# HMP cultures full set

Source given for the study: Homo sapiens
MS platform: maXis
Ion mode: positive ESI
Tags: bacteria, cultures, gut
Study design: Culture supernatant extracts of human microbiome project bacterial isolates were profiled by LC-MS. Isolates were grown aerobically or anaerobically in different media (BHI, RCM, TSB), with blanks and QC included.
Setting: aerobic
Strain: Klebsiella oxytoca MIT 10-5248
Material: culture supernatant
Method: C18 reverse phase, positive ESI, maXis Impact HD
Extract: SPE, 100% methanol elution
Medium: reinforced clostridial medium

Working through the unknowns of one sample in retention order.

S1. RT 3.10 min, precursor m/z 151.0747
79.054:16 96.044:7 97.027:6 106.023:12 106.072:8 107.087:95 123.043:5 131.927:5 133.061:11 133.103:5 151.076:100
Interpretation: Composition C9H11O2+; not identified further. A better scan would help confirm this.

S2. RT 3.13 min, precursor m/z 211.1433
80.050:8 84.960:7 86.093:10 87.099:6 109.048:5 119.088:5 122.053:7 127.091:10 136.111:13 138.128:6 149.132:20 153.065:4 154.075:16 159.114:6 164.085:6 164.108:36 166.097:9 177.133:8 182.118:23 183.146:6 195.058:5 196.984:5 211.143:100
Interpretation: Ion formula probably C11H19N2O2+.

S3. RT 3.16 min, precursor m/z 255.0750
83.057:3 84.078:4 112.951:4 120.082:5 139.086:6 140.048:4[C10H6N+] 142.046:5 143.065:4 146.057:5 146.082:5 154.062:13 155.055:5 156.059:9 168.926:5 172.086:5 175.120:4 180.064:9 181.074:48[C12H9N2+ (C2H2O3 lost)] 182.082:7[C12H10N2+•] 195.144:6 209.071:10[C13H9N2O+ (CH2O2 lost)] 218.074:5 219.129:5 227.081:58[C13H11N2O2+ (CO lost)] 228.099:4 228.177:4 236.134:3 237.067:39 237.101:4 238.135:3 239.043:4[C13H7N2O3+ (CH4 lost)] 240.111:6 255.076:100[C14H11N2O3+ precursor]
Interpretation: Ion formula probably C14H11N2O3+.

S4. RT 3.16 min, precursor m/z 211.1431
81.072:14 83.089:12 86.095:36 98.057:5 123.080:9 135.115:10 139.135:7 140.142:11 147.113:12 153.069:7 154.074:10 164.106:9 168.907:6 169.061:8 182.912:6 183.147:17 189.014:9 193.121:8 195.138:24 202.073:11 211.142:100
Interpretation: Composition C11H19N2O2+; not identified further. A better scan would help confirm this.

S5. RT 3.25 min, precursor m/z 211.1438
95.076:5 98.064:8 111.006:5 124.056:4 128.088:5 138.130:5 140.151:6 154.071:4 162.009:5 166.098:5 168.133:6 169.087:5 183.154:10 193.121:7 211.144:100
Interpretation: Composition C11H19N2O2+; not identified further.

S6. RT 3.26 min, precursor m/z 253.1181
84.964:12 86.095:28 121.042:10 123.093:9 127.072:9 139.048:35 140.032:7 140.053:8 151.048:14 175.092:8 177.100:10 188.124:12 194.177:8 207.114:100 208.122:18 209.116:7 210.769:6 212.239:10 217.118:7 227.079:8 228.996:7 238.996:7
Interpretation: Composition C12H17N2O4+; not identified further. A better scan would help confirm this.

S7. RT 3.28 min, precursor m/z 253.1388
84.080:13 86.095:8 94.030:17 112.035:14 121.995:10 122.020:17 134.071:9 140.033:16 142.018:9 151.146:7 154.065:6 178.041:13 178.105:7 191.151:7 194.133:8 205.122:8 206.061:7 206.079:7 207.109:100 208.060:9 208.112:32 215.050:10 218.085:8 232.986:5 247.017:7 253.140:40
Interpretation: Small ions: 86.095 C5H12N+, 84.080 C5H10N+. No formula scored well. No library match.

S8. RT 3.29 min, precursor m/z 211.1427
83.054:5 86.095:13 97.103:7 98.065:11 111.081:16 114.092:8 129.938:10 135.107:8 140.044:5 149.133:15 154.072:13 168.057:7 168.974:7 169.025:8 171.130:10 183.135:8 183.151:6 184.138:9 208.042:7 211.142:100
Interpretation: Composition C11H19N2O2+; not identified further. A better scan would help confirm this.

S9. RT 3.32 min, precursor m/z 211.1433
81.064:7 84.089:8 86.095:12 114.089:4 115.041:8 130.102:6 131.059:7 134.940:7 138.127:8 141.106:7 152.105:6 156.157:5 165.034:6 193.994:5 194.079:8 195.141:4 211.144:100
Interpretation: Composition C11H19N2O2+; not identified further. A better scan would help confirm this.

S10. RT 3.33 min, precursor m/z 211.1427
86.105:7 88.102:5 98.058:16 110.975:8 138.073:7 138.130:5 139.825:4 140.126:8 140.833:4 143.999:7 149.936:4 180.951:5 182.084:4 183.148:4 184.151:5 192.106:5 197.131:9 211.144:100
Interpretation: Composition C11H19N2O2+; not identified further. A better scan would help confirm this.

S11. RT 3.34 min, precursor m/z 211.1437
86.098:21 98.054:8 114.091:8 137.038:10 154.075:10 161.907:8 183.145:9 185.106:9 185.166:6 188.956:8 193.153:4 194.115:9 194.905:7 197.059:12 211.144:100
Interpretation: C11H19N2O2+; most likely C11H18N2O2 as [M+H]+. No structure assigned.

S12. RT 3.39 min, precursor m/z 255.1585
87.040:7 95.089:8 98.975:7 109.066:8 109.097:10 130.947:6 134.101:10 135.080:24[C9H11O+] 136.124:7 142.051:5 149.135:7 152.152:13 153.083:5 167.142:6[C11H19O+ (C3H4O3 lost)] 175.148:10[C13H19+ (CH4O4 lost)] 176.153:10 181.072:9 191.141:7[C13H19O+ (CH2O2 + H2O lost)] 194.155:7 195.137:100[C12H19O2+ (C2H4O2 lost)] 196.141:11 198.044:6 199.097:7[C10H15O4+ (C4H8 lost)] 203.018:7 208.171:6 223.073:7 232.928:5 241.137:10 252.130:6 255.158:13[C14H23O4+ precursor]
Interpretation: Ion formula probably C14H23O4+.

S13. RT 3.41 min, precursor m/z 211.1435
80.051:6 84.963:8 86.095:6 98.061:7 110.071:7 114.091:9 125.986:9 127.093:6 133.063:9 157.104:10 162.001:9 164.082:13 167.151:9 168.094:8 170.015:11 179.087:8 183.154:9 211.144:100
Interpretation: Composition C11H19N2O2+; not identified further. A better scan would help confirm this.

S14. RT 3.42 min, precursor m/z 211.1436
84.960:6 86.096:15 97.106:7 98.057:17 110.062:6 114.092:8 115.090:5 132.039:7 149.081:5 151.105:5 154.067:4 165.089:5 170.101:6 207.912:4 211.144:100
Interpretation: C11H19N2O2+; most likely C11H18N2O2 as [M+H]+. No structure assigned.

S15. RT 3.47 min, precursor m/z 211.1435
84.958:8 86.097:17[C5H12N+] 98.061:7 112.026:10[C4H4N2O2+•] 114.087:6 116.084:4 119.050:9[C8H7O+ (C3H12N2O lost)] 123.116:13[C9H15+ (C2H4N2O2 lost)] 125.987:7 127.087:12[C6H11N2O+ (C5H8O lost)] 130.930:7 138.059:8 143.050:7 143.996:7 151.069:10 154.072:29[C7H10N2O2+•] 166.122:6[C10H16NO+ (CH3NO lost)] 183.151:8 189.013:6 211.145:100[C11H19N2O2+ precursor]
Interpretation: [M+H]+ of C11H18N2O2; a weak lead is Cyclo(proline-leucine), CC(C)CC1NC(=O)C2CCCN2C1=O or something close to it. Likely class: Carboxylic acids and derivatives.
Structure candidates for C11H18N2O2 [M+H]+, most likely first: Cyclo(proline-leucine), CC(C)CC1NC(=O)C2CCCN2C1=O: 0.43 | CCCCC1NC(=O)C2CCCN2C1=O: 0.03 | something else: 0.54
